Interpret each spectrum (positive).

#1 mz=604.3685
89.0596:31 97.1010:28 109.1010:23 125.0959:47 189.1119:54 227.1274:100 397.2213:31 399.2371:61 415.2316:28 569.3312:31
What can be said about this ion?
Best ion formula, uncertain: C30H54NO11+. Eluted at 6.2 min.
Fragment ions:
- 569.3312 C30H49O10+ (H2O + NH3 lost)
- 415.2316 C21H35O8+
- 399.2371 C21H35O7+
- 397.2213 C21H33O7+
- 227.1274 C12H19O4+
- 189.1119 C9H17O4+
- 125.0959 C8H13O+
- 109.1010 C8H13+
- 97.1010 C7H13+
- 89.0596 C4H9O2+

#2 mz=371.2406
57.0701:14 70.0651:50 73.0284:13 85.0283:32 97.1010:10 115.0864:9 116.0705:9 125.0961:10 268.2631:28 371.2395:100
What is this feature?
Small ions: 125.0961 C8H13O+, 116.0705 C5H10NO2+, 115.0864 C5H11N2O+, 97.1010 C7H13+, 85.0283 C4H5O2+, 73.0284 C3H5O2+, 70.0651 C4H8N+, 57.0701 C4H9+. Often a marker: 70.0651 (proline immonium); isomers are possible. Formula: undetermined. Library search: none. Eluted at 6.2 min.

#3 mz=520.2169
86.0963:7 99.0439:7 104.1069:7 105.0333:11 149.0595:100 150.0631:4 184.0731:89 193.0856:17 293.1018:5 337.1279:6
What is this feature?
Candidate ion formulas, none certain: C26H34NO10+, score 0.84. If C26H34NO10+: fragments: 337.1279 C17H21O7+, 293.1018 C15H17O6+, 193.0856 C11H13O3+, 149.0595 C9H9O2+, 105.0333 C7H5O+, 99.0439 C5H7O2+. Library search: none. Eluted at 6.2 min.

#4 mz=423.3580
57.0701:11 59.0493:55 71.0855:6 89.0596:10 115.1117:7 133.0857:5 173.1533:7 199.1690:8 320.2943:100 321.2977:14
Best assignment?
Tentatively CCCCCC=CCC=CCCCCCCCC(=O)NCCC[N+](C)(C)CC(=O)[O-] or a related isomer (C25H46N2O3, [M+H]+). Eluted at 6.2 min.
Candidates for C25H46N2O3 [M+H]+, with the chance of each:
- CCCCCC=CCC=CCCCCCCCC(=O)NCCC[N+](C)(C)CC(=O)[O-] 60%
- other 40%
Fragment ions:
- 320.2943 C21H38NO+
- 199.1690 C12H23O2+
- 173.1533 C10H21O2+
- 115.1117 C7H15O+
- 71.0855 C5H11+
- 59.0493 C3H7O+
- 57.0701 C4H9+

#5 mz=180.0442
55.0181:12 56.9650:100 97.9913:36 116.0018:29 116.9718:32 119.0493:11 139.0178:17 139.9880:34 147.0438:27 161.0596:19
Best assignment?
Small ions: 55.0181 C3H3O+. Formula: undetermined. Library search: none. Eluted at 6.2 min.

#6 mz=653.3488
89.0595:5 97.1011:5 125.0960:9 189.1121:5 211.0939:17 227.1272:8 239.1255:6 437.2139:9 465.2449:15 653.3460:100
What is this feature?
Small ions: 125.0960 C8H13O+, 97.1011 C7H13+, 89.0595 C4H9O2+. Often a marker: 89.0595 (polyethylene glycol unit); isomers are possible. Candidate ion formulas, none certain: C32H54NaO12+, score 0.10. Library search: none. Eluted at 6.2 min.

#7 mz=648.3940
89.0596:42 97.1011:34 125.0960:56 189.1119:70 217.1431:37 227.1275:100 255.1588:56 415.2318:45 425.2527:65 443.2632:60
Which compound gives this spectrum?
Best ion formula, uncertain: C32H58NO12+. Eluted at 6.2 min.
Fragment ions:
- 443.2632 C23H39O8+
- 425.2527 C23H37O7+
- 415.2318 C21H35O8+
- 255.1588 C14H23O4+
- 227.1275 C12H19O4+
- 217.1431 C11H21O4+
- 189.1119 C9H17O4+
- 125.0960 C8H13O+
- 97.1011 C7H13+
- 89.0596 C4H9O2+

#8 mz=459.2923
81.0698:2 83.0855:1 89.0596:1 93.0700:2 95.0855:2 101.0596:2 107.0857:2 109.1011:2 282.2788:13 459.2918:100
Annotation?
Ion C22H44NaO8+, likely [M+Na]+ of C22H44O8; structure open. Another ion of the same compound would help confirm this. Eluted at 6.2 min.
Fragment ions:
- 459.2918 C22H44NaO8+ (precursor)
- 109.1011 C8H13+
- 107.0857 C8H11+
- 101.0596 C5H9O2+
- 95.0855 C7H11+
- 93.0700 C7H9+
- 89.0596 C4H9O2+
- 83.0855 C6H11+
- 81.0698 C6H9+

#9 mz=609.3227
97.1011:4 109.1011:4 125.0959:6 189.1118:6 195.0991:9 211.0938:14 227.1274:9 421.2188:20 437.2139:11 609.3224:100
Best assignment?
Best ion formula, uncertain: C30H50NaO11+. Eluted at 6.2 min.
Fragment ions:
- 609.3224 C30H50NaO11+ (precursor)
- 437.2139 C21H34NaO8+
- 421.2188 C21H34NaO7+
- 227.1274 C12H19O4+
- 211.0938 C9H16NaO4+
- 195.0991 C9H16NaO3+
- 189.1118 C9H17O4+
- 125.0959 C8H13O+
- 109.1011 C8H13+
- 97.1011 C7H13+

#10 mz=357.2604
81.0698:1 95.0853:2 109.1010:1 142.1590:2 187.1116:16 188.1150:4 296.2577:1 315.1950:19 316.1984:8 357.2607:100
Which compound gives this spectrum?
The ion is C18H38NaO5+. Another ion of the same compound would help confirm this. Eluted at 6.2 min.

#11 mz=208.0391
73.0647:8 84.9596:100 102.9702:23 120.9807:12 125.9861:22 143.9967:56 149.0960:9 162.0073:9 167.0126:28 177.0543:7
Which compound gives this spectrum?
Probably not a sample metabolite as such: calcium adduct ion, CaC7H10N3O2+. A better scan would help confirm this. Eluted at 6.3 min.

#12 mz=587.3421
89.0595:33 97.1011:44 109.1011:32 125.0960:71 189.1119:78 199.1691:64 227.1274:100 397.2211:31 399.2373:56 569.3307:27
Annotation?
Best ion formula, uncertain: C30H51O11+. Eluted at 6.2 min.
Fragment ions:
- 569.3307 C30H49O10+ (H2O lost)
- 399.2373 C21H35O7+
- 397.2211 C21H33O7+
- 227.1274 C12H19O4+
- 199.1691 C12H23O2+
- 189.1119 C9H17O4+
- 125.0960 C8H13O+
- 109.1011 C8H13+
- 97.1011 C7H13+
- 89.0595 C4H9O2+

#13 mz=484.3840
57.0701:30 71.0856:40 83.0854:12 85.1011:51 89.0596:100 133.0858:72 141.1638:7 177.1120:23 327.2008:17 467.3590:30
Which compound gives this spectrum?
Tentatively CCCCCCCCCCOCCOCCOCCOCCOCCOCCOCCO or a related isomer (C24H50O8, [M+NH4]+). Likely class: Organooxygen compounds. Eluted at 6.3 min.
Candidates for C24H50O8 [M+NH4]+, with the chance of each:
- CCCCCCCCCCOCCOCCOCCOCCOCCOCCOCCO 67%
- other 33%
Fragment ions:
- 467.3590 C24H51O8+ (NH3 lost)
- 327.2008 C14H31O8+
- 177.1120 C8H17O4+
- 141.1638 C10H21+
- 133.0858 C6H13O3+
- 89.0596 C4H9O2+
- 85.1011 C6H13+
- 83.0854 C6H11+
- 71.0856 C5H11+
- 57.0701 C4H9+

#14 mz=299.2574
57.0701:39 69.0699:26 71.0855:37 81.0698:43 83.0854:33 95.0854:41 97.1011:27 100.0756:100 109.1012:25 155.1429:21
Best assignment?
The ion is C18H35O3+. Eluted at 6.2 min.
Candidates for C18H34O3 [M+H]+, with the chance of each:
- FA 18:1+1O, CCCCCCCCC1OC1CCCCCCCC(=O)O 8%
- 9-Oxooctadecanoic acid, CCCCCCCCCC(=O)CCCCCCCC(=O)O 3%
- other 89%
Fragment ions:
- 155.1429 C10H19O+
- 109.1012 C8H13+
- 97.1011 C7H13+
- 95.0854 C7H11+
- 83.0854 C6H11+
- 81.0698 C6H9+
- 71.0855 C5H11+
- 69.0699 C5H9+
- 57.0701 C4H9+

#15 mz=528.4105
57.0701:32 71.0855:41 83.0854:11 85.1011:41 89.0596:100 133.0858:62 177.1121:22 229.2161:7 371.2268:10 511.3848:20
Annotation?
[M+NH4]+ of C26H54O9; probably CCCCCCCCCCOCCOCCOCCOCCOCCOCCOCCOCCO or a near isomer. Eluted at 6.3 min.
Candidates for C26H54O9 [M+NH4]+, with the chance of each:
- CCCCCCCCCCOCCOCCOCCOCCOCCOCCOCCOCCO 70%
- other 30%
Fragment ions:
- 511.3848 C26H55O9+ (NH3 lost)
- 371.2268 C16H35O9+
- 229.2161 C14H29O2+
- 177.1121 C8H17O4+
- 133.0858 C6H13O3+
- 89.0596 C4H9O2+
- 85.1011 C6H13+
- 83.0854 C6H11+
- 71.0855 C5H11+
- 57.0701 C4H9+

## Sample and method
Source given for the study: built environment
Acquired on: Q Exactive
Study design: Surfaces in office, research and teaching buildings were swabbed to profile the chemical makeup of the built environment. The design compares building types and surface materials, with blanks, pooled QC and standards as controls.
Sample: surface location: couch_Rarmrest; method: C18 positive ESI Q Exactive Plus; extract: 50% ethanol; setting: office building; material: cloth surface swab
Study: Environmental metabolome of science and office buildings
Tags: built environment
Repository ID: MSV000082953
